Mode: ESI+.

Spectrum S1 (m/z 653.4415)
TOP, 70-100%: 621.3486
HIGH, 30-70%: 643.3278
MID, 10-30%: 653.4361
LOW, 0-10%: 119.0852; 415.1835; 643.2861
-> Best ion formula, uncertain: C40H61O7+. Another ion of the same compound would help confirm this. Some main peaks are unassigned, so the spectrum may be mixed. It comes off at 5.4 min.

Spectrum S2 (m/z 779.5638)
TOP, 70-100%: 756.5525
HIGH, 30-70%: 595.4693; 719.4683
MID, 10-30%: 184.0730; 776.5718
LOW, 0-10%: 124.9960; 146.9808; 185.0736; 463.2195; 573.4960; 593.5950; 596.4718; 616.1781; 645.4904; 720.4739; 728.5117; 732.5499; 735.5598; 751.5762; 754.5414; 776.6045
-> Best ion formula, uncertain: C42H81N2NaO7P+. Another ion of the same compound would help confirm this. It comes off at 6.1 min.

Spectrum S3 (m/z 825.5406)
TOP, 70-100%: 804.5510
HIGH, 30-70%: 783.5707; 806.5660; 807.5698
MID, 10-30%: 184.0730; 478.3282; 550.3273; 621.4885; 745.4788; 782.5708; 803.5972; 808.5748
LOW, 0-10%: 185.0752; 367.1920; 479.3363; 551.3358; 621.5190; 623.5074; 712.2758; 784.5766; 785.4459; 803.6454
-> Best ion formula, uncertain: C44H78N2O10P+. Another ion of the same compound would help confirm this. Some main peaks are unassigned, so the spectrum may be mixed. It comes off at 6.2 min.

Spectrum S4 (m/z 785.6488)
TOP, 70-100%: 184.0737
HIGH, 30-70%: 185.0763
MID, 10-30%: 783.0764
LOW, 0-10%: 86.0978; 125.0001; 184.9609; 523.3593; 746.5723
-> Likely the lipid SM 40:2;O2 (C45H89N2O6P, [M+H]+). Confidence 0.86. It comes off at 6.5 min.
Peaks:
184.0737: C5H15NO4P+

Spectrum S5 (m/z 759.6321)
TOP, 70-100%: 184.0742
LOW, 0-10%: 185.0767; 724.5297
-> Best ion formula, uncertain: C43H88N2O6P+. A better scan would help confirm this. Confidence 0.68. It comes off at 6.8 min.
Peaks:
184.0742: C5H15NO4P+

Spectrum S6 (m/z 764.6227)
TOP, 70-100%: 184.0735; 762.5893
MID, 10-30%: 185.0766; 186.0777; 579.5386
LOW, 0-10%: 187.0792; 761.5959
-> Best ion formula, uncertain: C42H87NO8P+. It comes off at 6.8 min.

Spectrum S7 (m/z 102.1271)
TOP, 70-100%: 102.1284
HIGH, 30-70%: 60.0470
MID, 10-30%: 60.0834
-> Best ion formula, uncertain: C6H16N+. It comes off at 7.4 min.

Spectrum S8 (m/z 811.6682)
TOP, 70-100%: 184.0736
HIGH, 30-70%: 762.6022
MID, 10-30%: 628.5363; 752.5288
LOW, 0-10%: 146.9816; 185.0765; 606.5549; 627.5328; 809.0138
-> Ion C47H92N2O6P+, likely [M+H]+ of C47H91N2O6P; structure open. It comes off at 7.6 min.

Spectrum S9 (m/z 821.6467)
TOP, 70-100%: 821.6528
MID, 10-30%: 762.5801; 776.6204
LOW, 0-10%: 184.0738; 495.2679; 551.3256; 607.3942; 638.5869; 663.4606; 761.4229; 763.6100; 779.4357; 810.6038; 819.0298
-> A weak lead: SM 41:2;O2, C46H91N2O6P, [M+Na]+. A better scan would help confirm this. Confidence 0.62. It comes off at 7.7 min.
Peaks:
821.6528: C46H91N2NaO6P+ precursor
762.5801: C43H82NNaO6P+

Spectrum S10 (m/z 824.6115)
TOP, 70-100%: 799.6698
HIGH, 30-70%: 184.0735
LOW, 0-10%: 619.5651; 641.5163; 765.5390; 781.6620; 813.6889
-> Best ion formula, uncertain: C47H87NO8P+. A better scan would help confirm this. It comes off at 7.7 min.

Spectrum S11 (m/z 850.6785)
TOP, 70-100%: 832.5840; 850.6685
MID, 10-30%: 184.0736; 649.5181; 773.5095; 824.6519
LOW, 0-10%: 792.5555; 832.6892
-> Best ion formula, uncertain: C50H93NO7P+. A better scan would help confirm this. It comes off at 7.8 min.

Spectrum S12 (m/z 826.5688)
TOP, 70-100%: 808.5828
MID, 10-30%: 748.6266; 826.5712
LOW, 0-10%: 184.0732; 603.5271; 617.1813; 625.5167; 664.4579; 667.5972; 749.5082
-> Best ion formula, uncertain: C47H82NNaO7P+. Another ion of the same compound would help confirm this. Some main peaks are unassigned, so the spectrum may be mixed. It comes off at 7.8 min.

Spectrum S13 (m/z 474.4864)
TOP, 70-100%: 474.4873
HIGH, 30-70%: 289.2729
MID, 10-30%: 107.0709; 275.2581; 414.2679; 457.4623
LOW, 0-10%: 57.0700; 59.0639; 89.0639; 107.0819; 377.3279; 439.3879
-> Best ion formula, uncertain: C29H64NO3+. Confidence 0.65. It comes off at 7.9 min.
Chance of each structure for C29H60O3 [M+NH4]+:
1-[2-(2-dodecoxyethoxy)ethoxy]tridecane, CCCCCCCCCCCCCOCCOCCOCCCCCCCCCCCC 0.30
CCCCCCCCCCCCCCCCCCCCCCCCCOCCOCCO (in silico) 0.03
something else 0.67
Peaks:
474.4873: C29H64NO3+ precursor
457.4623: C29H61O3+
289.2729: C17H37O3+
275.2581: C16H35O3+
107.0709: C4H11O3+
57.0700: C4H9+

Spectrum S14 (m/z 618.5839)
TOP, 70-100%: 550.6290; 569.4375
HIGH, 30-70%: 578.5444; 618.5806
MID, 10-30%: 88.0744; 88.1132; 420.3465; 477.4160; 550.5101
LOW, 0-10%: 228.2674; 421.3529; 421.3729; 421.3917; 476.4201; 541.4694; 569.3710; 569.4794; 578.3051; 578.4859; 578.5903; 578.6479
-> Small ions: 88.1132 C5H14N+, 88.0744 C4H10NO+. It comes off at 8.3 min.

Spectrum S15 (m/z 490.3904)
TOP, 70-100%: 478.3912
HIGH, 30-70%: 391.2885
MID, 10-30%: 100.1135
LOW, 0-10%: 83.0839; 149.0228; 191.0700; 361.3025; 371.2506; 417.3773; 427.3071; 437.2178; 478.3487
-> Formula candidates: C30H52NO4+, score 0.68. If right, neutral C30H51NO4, [M+H]+. Under C30H52NO4+: assigned ions: 417.3773 C28H49O2+, 191.0700 C11H11O3+, 149.0228 C8H5O3+, 100.1135 C6H14N+. It comes off at 8.5 min.

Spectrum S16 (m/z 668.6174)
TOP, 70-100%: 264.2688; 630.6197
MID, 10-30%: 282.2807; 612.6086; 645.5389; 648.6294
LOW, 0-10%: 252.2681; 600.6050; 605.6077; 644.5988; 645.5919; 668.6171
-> Best ion formula, uncertain: C41H82NO5+. It comes off at 8.5 min.

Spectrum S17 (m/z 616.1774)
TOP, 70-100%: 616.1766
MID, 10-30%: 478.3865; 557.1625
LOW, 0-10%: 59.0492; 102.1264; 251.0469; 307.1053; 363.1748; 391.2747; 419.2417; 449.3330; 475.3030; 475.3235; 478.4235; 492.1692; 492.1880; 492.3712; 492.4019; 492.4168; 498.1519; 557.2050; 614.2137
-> Small ions: 102.1264 C6H16N+, 59.0492 C3H7O+. It comes off at 9.5 min.

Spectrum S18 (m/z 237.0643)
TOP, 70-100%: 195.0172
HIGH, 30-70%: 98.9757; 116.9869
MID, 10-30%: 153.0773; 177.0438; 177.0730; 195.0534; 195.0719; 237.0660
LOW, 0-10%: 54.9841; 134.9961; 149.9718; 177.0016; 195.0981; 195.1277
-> Reads as metal adduct ion. Confidence 0.68. It comes off at 9.6 min.

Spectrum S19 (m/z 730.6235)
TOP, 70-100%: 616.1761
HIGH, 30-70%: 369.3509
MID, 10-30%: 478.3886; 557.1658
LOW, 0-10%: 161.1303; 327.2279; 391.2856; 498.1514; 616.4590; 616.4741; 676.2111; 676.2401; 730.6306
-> Best ion formula, uncertain: C49H80NO3+. A better scan would help confirm this. Some main peaks are unassigned, so the spectrum may be mixed. It comes off at 9.8 min.

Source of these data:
Species: Mus musculus
Time: 10 months
Material: plasma
Treatment: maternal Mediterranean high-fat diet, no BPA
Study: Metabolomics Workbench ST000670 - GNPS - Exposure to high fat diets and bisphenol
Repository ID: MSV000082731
